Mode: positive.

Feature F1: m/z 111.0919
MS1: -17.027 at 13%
111.0920 999 precursor
101.3537 19
70.0652 161 C4H8N+ loss of C2H3N
Call: Ion formula C6H11N2+; adduct and structure open. A better scan would help confirm this. (p = 0.97). RT = 3.8 min CE 30.

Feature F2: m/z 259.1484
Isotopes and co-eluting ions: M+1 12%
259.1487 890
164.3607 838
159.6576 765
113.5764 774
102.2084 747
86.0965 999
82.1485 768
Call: Tentative composition C12H23N2O2S+. This ion alone may not settle the call. Much of the strong signal is not assigned to this ion. RT = 3.8 min CE 30.

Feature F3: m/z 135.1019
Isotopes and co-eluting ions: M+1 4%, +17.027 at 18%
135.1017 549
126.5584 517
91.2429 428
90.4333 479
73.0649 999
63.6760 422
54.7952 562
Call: Ion formula C6H15O3+; adduct and structure open. A better scan would help confirm this. RT = 3.6 min CE 30.

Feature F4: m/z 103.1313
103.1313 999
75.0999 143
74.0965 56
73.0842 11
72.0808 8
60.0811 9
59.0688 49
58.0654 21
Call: Ion formula C6H16N+; adduct and structure open. What was isolated is the M+1 isotope of that ion. RT = 3.8 min CE 30.

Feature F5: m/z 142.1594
136.4747 123
96.0529 519
86.0968 999 C5H12N+ loss of C4H8
81.7900 117
58.5013 104
Call: Ion formula C9H20N+; adduct and structure open. (p = 1.00). RT = 3.7 min CE 30.

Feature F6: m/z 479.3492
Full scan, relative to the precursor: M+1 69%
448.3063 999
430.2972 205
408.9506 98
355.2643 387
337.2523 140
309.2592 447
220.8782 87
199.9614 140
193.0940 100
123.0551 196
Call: Mass differences fit CH5N to 448.3063. Formula: undetermined. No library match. RT = 3.8 min CE 30.

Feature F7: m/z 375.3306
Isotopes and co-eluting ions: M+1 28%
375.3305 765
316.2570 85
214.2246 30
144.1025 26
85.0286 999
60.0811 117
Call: Small ions: 85.0286 C4H5O2+, 60.0811 C3H10N+. Formula: undetermined. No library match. RT = 3.7 min CE 30.

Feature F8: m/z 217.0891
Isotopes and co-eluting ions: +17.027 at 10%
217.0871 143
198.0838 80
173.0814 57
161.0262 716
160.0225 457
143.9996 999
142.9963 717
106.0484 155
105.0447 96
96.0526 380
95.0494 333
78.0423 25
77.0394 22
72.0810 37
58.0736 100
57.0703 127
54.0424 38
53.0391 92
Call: Probably not a sample metabolite as such: magnesium adduct ion, MgC4H16N3O4Na+. (p = 0.55). RT = 3.6 min CE 30.

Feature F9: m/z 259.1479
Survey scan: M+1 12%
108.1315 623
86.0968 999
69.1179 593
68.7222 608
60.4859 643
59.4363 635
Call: Tentative composition C12H23N2O2S+. This ion alone may not settle the call. Much of the strong signal is not assigned to this ion. RT = 3.9 min CE 30.

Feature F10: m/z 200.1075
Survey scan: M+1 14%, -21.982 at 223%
200.1077 999 precursor
158.0279 238
154.0865 116
141.1526 31
141.0010 380
121.0651 706 C8H9O+ loss of C5H5N
105.0702 322 C8H9+ loss of C5H5NO
95.0856 53 C7H11+ loss of C6H3NO
95.0491 143 C6H7O+ loss of C7H7N
81.0701 45 C6H9+ loss of C7H5NO
80.0498 241 C5H6N+ loss of C8H8O
Call: C13H14NO+; most likely C13H14NO as [M]+. No structure assigned. (p = 0.78). RT = 3.9 min CE 30.
Structure candidates, most likely first: 4-(2-pyridin-1-ium-1-ylethyl)phenolate, [O-]c1ccc(CC[n+]2ccccc2)cc1 as [M]+ (0.17); 1-phenyl-2-pyridin-1-ium-1-ylethanol, OC(C[n+]1ccccc1)c1ccccc1 as [M]+ (0.03); other (0.80)

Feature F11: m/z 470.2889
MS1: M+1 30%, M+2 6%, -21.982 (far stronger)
470.2887 999 precursor
413.2672 6 C24H38NaO4+ loss of C2H3NO
395.2563 16 C24H36NaO3+ loss of C2H5NO2
98.0215 5 C2H5NNaO2+
Call: Tentative composition C26H41NNaO5+. (p = 0.52). RT = 3.9 min CE 30.

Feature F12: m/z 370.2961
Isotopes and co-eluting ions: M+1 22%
370.2960 882 precursor
311.2221 89 C18H31O4+ loss of C3H9N
209.1911 33
191.1801 30
144.1022 33
135.1171 21
121.1014 30
109.1015 25
85.0286 999 C4H5O2+
60.0811 150 C3H10N+
Call: C21H40NO4+; most likely C21H40NO4 as [M]+. No structure assigned. Likely class: Fatty Acyls. (p = 0.89). RT = 3.7 min CE 30.

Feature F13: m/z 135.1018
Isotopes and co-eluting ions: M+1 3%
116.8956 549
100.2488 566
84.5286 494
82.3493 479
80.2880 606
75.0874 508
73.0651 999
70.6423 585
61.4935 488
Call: C6H15O3+; most likely C6H14O3 as [M+H]+. No structure assigned. Much of the strong signal is not assigned to this ion. RT = 3.9 min CE 30.

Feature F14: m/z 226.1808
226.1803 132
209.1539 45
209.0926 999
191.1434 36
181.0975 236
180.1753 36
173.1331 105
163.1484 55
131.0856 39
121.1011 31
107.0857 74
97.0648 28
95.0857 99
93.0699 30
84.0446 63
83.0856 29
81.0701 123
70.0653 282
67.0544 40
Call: Ion formula C13H24NO2+; adduct and structure open. A better scan would help confirm this. Much of the strong signal is not assigned to this ion. The spectrum may be mixed. RT = 3.6 min CE 30.

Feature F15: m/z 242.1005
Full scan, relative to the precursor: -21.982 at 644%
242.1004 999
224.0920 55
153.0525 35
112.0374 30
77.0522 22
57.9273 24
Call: Tentatively pantothenic acid, CC(C)(CO)C(O)C(=O)NCCC(=O)O (C9H17NO5, [M+Na]+). RT = 3.7 min CE 30.

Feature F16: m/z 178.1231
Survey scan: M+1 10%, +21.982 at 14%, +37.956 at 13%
178.1223 999 precursor
119.0490 6 C8H7O+ loss of C3H9N
108.0808 7 C7H10N+ loss of C4H6O
107.0735 8 C7H9N+•
88.0218 6
Call: C11H16NO+; most likely C11H15NO as [M+H]+. No structure assigned. (p = 0.75). RT = 3.8 min CE 30.
Structure candidates for C11H15NO [M+H]+, most likely first: N-(4-methylphenyl)butanamide, CCCC(=O)Nc1ccc(C)cc1 (0.07); 1-(3-ethyl-6,7-dihydro-5H-pyrrolizin-1-yl)ethanone, CCc1cc(C(C)=O)c2n1CCC2 (0.04); other (0.89)

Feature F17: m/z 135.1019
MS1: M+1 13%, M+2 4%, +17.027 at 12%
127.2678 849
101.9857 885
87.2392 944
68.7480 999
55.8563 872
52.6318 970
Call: Ion formula C6H15O3+; adduct and structure open. A better scan would help confirm this. Much of the strong signal is not assigned to this ion. RT = 3.8 min CE 30.

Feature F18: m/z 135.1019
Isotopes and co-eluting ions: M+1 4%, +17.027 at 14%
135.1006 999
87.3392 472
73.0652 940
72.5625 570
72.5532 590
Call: Ion formula C6H15O3+; adduct and structure open. A better scan would help confirm this. RT = 3.7 min CE 30.

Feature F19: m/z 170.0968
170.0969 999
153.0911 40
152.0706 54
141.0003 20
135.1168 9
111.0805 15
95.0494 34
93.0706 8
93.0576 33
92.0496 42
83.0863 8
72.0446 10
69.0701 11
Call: Ion formula C12H12N+; adduct and structure open. RT = 3.7 min CE 30.

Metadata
Instrument: Thermo Q Exactive Plus Orbitrap
Study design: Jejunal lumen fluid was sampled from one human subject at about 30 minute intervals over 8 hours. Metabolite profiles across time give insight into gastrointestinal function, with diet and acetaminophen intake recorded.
Method: HILIC, positive mode
Run type: pooled QC
Sample metadata: material: Jejunum
Study: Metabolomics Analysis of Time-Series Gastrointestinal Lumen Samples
